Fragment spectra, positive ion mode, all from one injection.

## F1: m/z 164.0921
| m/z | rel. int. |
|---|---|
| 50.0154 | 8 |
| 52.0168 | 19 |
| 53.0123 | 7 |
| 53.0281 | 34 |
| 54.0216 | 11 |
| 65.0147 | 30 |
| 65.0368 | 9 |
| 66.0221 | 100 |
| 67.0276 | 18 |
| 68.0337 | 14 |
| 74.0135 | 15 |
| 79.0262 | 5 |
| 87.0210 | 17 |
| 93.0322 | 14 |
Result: Likely 6-dimethylaminopurine, CN(C)c1ncnc2nc[nH]c12 (C7H9N5, [M+H]+). (p = 0.85). tR 47 s.
Peak formulas, by exact mass: m/z 52.0168 C3H2N+ (loss of C4H8N4); m/z 53.0123 C2HN2+ (loss of C5H9N3); m/z 65.0147 C3HN2+ (loss of C4H9N3)
Ranked candidates for C7H9N5 [M+H]+: 6-dimethylaminopurine, CN(C)c1ncnc2nc[nH]c12: 0.85; other: 0.15

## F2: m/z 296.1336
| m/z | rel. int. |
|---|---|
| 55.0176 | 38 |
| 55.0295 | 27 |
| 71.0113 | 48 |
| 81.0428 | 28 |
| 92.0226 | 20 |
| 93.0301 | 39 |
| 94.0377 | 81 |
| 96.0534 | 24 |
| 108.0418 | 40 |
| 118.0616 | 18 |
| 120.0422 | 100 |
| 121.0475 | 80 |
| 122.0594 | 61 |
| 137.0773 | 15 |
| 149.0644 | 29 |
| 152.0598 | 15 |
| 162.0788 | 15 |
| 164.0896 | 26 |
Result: Likely N6,N6-Dimethyladenosine, CN(C)c1ncnc2c1ncn2C1OC(CO)C(O)C1O (C12H17N5O4, [M+H]+). (p = 0.75). tR 48 s.
Peak formulas, by exact mass: m/z 55.0176 C3H3O+; m/z 55.0295 C2H3N2+; m/z 81.0428 C4H5N2+; m/z 92.0226 C4H2N3+; m/z 118.0616 C3H8N3O2+ (loss of C9H10N2O2); m/z 122.0594 C7H8NO+ (loss of C5H10N4O3)
Ranked candidates for C12H17N5O4 [M+H]+: N6,N6-Dimethyladenosine, CN(C)c1ncnc2c1ncn2C1OC(CO)C(O)C1O: 0.75; other: 0.25

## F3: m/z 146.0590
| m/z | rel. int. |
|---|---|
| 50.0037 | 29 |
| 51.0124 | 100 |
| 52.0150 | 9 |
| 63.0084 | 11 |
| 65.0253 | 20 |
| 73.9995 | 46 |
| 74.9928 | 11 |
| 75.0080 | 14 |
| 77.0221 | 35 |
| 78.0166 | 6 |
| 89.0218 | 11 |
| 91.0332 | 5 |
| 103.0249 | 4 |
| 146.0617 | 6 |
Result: Best ion formula, uncertain: C9H8NO+. Some main peaks are unassigned, so the spectrum may be mixed. tR 50 s.

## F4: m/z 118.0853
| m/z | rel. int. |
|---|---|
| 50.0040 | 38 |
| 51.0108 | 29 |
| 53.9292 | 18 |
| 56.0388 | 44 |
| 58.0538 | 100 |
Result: Ion formula C5H12NO2+; adduct and structure open. This scan alone may not settle the call. Some main peaks are unassigned, so the spectrum may be mixed. tR 51 s.

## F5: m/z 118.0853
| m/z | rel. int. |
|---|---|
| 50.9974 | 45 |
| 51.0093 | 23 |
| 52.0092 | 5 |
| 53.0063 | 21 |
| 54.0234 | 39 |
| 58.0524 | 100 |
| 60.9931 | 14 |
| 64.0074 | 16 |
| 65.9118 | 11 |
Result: Best ion formula, uncertain: C5H12NO2+. Some main peaks are unassigned, so the spectrum may be mixed. tR 52 s.

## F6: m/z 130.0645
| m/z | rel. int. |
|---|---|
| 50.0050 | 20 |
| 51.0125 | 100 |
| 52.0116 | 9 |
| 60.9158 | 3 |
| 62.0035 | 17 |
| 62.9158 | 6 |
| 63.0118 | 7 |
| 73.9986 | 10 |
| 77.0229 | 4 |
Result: Best ion formula, uncertain: C9H8N+. Some main peaks are unassigned, so the spectrum may be mixed. tR 52 s.

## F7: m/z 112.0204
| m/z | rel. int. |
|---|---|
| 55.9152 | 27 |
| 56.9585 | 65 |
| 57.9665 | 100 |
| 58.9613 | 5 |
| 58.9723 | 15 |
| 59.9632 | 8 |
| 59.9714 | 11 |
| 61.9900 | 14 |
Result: Likely inorganic or metal-containing ion. This scan alone may not settle the call. (p = 0.71). tR 53 s.

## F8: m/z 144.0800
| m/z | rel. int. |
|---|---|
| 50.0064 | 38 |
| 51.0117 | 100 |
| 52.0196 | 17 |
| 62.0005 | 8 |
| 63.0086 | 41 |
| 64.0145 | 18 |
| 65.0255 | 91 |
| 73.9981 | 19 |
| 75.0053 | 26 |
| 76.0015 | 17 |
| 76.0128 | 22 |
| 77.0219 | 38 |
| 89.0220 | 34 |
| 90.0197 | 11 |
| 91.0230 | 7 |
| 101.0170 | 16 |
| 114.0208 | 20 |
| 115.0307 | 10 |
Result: Ion formula C10H10N+; adduct and structure open. This scan alone may not settle the call. Some main peaks are unassigned, so the spectrum may be mixed. tR 53 s.

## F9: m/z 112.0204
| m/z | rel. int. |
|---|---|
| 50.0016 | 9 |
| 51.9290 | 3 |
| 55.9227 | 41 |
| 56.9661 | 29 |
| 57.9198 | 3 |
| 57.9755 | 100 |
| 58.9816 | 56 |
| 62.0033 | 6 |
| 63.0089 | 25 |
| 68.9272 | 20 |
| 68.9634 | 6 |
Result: Likely inorganic or metal-containing ion. This scan alone may not settle the call. (p = 0.77). tR 53 s.

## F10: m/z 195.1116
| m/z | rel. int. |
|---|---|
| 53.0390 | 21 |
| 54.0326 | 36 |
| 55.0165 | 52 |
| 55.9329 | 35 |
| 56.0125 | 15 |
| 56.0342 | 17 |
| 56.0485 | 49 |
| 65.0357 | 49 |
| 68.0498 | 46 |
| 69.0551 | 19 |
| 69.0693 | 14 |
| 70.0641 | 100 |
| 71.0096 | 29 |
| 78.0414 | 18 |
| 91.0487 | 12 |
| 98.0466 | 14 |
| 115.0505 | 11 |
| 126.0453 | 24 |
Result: Ion formula C10H15N2O2+; adduct and structure open. This scan alone may not settle the call. (p = 0.94). tR 55 s.
Peak formulas, by exact mass: m/z 53.0390 C4H5+ (loss of C6H10N2O2); m/z 54.0326 C3H4N+ (loss of C7H11NO2); m/z 55.0165 C3H3O+ (loss of C7H12N2O); m/z 56.0125 C2H2NO+ (loss of C8H13NO); m/z 56.0485 C3H6N+ (loss of C7H9NO2); m/z 68.0498 C4H6N+ (loss of C6H9NO2); m/z 69.0693 C5H9+ (loss of C5H6N2O2); m/z 70.0641 C4H8N+ (loss of C6H7NO2); m/z 91.0487 C2H7N2O2+ (loss of C8H8); m/z 115.0505 C4H7N2O2+ (loss of C6H8)
Ranked candidates for C10H14N2O2 [M+H]+: O=C1C2CCCN2C(=O)C2CCCN12: 0.21; other: 0.79

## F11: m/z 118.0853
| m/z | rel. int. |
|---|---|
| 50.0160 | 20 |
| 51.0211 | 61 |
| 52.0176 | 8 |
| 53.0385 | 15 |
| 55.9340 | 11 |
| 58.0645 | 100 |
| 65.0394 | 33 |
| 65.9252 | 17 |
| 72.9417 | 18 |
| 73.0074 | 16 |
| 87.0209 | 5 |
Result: Best ion formula, uncertain: C5H12NO2+. (p = 0.57). tR 56 s.
Peak formulas, by exact mass: m/z 51.0211 C4H3+ (loss of CH9NO2); m/z 52.0176 C3H2N+ (loss of C2H10O2); m/z 53.0385 C4H5+ (loss of CH7NO2); m/z 58.0645 C3H8N+ (loss of C2H4O2); m/z 65.0394 C5H5+ (loss of 2 H2O + NH3)

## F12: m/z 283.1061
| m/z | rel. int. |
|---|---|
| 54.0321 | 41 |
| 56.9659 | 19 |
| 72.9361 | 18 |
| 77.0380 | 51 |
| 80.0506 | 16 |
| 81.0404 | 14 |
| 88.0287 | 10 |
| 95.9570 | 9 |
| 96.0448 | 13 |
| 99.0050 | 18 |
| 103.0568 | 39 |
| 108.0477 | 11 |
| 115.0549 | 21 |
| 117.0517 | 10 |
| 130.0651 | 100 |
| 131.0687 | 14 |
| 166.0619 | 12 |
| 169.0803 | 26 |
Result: Best ion formula, uncertain: C16H15N2O3+. (p = 0.57). tR 56 s.
Peak formulas, by exact mass: m/z 54.0321 C3H4N+; m/z 77.0380 C6H5+; m/z 80.0506 C5H6N+; m/z 96.0448 C5H6NO+ (loss of C11H9NO2); m/z 115.0549 C9H7+ (loss of C7H8N2O3); m/z 130.0651 C9H8N+ (loss of C7H7NO3)

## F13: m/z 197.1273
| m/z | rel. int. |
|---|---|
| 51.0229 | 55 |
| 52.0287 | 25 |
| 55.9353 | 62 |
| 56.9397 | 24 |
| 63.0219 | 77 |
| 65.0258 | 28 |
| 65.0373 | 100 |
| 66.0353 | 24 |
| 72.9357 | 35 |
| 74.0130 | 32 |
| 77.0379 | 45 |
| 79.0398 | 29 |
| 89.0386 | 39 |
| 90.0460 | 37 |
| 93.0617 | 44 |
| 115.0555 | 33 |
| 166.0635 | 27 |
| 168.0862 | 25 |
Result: Likely formula C10H16N2O2 ([M+H]+, ion C10H17N2O2+). This scan alone may not settle the call. (p = 0.78). tR 57 s.
Peak formulas, by exact mass: m/z 51.0229 C4H3+ (loss of C6H14N2O2); m/z 63.0219 C5H3+ (loss of C5H14N2O2); m/z 65.0373 C5H5+ (loss of C5H12N2O2); m/z 77.0379 C6H5+ (loss of C4H12N2O2); m/z 89.0386 C7H5+ (loss of C3H12N2O2)

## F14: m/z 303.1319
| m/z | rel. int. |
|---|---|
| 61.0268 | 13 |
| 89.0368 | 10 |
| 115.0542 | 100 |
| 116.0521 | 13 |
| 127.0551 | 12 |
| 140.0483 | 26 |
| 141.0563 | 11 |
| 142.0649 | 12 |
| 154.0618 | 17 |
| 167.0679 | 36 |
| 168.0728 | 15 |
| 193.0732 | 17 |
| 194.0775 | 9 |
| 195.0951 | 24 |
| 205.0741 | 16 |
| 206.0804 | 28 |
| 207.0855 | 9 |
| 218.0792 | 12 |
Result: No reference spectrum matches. Formula: undetermined. By mass alone: 142.0649 C10H8N+, 115.0542 C9H7+, 61.0268 C2H5O2+. tR 59 s.

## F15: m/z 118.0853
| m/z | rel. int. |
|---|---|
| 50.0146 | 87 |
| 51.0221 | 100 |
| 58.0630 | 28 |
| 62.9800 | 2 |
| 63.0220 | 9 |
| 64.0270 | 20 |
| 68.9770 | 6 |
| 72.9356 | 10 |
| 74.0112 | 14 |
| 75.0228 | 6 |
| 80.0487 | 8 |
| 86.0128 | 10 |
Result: Best ion formula, uncertain: C5H12NO2+. This scan alone may not settle the call. (p = 0.90). tR 59 s.
Peak formulas, by exact mass: m/z 51.0221 C4H3+ (loss of CH9NO2)

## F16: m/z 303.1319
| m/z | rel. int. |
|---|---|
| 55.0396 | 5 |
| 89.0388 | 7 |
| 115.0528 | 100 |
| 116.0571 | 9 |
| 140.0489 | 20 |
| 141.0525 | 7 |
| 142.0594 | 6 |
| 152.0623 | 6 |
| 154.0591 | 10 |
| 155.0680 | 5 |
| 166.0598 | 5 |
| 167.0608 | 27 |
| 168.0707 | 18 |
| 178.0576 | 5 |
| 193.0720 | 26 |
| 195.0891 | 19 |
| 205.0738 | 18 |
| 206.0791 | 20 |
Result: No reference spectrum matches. Formula: undetermined. By mass alone: 142.0594 C5H8N3O2+, 89.0388 C7H5+. tR 59 s.

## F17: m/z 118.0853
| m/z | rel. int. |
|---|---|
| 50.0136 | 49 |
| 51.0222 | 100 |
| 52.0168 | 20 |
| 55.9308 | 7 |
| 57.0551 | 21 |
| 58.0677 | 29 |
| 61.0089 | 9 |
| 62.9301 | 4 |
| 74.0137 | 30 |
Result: Best ion formula, uncertain: C5H12NO2+. This scan alone may not settle the call. (p = 0.90). tR 59 s.
Peak formulas, by exact mass: m/z 51.0222 C4H3+ (loss of CH9NO2); m/z 52.0168 C3H2N+ (loss of C2H10O2)

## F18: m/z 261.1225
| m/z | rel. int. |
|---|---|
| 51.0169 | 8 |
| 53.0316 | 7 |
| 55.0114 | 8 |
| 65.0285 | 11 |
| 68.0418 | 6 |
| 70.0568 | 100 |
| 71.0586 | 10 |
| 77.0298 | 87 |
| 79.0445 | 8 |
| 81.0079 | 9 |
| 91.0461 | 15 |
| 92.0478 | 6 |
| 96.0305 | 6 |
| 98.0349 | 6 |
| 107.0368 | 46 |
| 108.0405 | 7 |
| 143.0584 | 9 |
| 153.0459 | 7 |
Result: Ion formula C14H17N2O3+; adduct and structure open. This scan alone may not settle the call. Some main peaks are unassigned, so the spectrum may be mixed. tR 60 s.

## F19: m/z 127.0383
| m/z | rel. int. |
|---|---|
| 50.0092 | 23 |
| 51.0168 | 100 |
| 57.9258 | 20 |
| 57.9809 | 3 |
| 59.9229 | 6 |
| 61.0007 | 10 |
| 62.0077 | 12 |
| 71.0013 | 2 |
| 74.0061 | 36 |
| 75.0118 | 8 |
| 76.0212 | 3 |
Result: Best ion formula, uncertain: C6H7O3+. Some main peaks are unassigned, so the spectrum may be mixed. tR 60 s.

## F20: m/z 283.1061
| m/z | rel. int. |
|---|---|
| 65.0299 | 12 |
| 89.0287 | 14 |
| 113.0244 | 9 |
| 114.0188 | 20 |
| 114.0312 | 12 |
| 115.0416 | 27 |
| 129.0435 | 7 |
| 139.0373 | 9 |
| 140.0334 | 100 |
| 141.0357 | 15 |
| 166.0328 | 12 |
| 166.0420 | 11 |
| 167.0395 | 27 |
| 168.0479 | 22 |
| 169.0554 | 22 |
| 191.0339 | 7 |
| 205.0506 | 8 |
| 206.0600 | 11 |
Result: Likely formula C16H14N2O3 ([M+H]+, ion C16H15N2O3+). Likely class: Harmala alkaloids. This scan alone may not settle the call. (p = 0.90). tR 61 s.
Peak formulas, by exact mass: m/z 113.0244 C5H5O3+ (loss of C11H10N2); m/z 114.0188 C4H4NO3+ (loss of C12H11N); m/z 129.0435 C8H5N2+ (loss of C8H10O3); m/z 139.0373 C7H7O3+ (loss of C9H8N2); m/z 140.0334 C6H6NO3+ (loss of C10H9N); m/z 206.0600 C14H8NO+ (loss of C2H7NO2)

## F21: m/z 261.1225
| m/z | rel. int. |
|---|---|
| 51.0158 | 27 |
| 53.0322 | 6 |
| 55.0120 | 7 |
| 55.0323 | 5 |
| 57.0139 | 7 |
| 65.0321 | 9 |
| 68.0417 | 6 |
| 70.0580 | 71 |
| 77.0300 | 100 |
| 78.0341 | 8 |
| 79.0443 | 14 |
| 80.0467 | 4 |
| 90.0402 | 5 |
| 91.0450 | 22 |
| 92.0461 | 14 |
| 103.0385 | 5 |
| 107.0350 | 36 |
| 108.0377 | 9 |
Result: Best ion formula, uncertain: C14H17N2O3+. This scan alone may not settle the call. Some main peaks are unassigned, so the spectrum may be mixed. tR 61 s.

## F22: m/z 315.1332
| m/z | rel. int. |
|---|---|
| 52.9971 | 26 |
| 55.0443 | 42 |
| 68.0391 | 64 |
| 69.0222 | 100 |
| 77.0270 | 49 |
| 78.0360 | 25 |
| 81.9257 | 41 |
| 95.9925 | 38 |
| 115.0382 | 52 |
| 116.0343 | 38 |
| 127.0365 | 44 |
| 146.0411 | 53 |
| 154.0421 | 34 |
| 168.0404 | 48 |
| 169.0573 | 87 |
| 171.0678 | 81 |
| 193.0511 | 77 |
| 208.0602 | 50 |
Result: Best ion formula, uncertain: C17H19N2O4+. This scan alone may not settle the call. (p = 0.79). tR 62 s.
Peak formulas, by exact mass: m/z 115.0382 C5H7O3+; m/z 116.0343 C4H6NO3+ (loss of C13H13NO); m/z 208.0602 C10H10NO4+ (loss of C7H9N)

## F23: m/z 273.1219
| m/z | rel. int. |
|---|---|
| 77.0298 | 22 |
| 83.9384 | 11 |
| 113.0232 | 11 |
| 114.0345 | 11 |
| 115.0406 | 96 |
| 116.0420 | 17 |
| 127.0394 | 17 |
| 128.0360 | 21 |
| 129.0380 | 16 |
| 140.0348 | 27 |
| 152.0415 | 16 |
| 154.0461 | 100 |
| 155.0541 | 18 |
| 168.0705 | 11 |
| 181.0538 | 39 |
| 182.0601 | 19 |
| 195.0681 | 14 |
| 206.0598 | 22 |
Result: Ion formula C15H17N2O3+; adduct and structure open. This scan alone may not settle the call. tR 62 s.

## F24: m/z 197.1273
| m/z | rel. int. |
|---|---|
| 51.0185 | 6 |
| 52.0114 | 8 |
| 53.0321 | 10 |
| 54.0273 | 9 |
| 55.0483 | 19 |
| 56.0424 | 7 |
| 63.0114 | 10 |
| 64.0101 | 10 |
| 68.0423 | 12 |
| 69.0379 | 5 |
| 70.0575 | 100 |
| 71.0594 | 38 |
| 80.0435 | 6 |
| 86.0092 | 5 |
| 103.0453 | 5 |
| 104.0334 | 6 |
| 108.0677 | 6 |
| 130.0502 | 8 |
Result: Best ion formula, uncertain: C10H17N2O2+. This scan alone may not settle the call. Some main peaks are unassigned, so the spectrum may be mixed. tR 63 s.

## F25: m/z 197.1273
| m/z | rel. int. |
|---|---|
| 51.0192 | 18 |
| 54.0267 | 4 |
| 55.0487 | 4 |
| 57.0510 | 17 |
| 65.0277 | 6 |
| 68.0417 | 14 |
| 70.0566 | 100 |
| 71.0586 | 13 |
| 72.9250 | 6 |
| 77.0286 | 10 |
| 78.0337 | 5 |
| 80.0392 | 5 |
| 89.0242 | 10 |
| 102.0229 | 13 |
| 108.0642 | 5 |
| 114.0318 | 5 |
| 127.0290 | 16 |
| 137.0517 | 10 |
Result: Best ion formula, uncertain: C10H17N2O2+. This scan alone may not settle the call. Some main peaks are unassigned, so the spectrum may be mixed. tR 63 s.

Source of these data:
Organism or sample type: Antarctic bacteria
Mass spectrometer: Agilent QTOF
Medium: ISP2
Study: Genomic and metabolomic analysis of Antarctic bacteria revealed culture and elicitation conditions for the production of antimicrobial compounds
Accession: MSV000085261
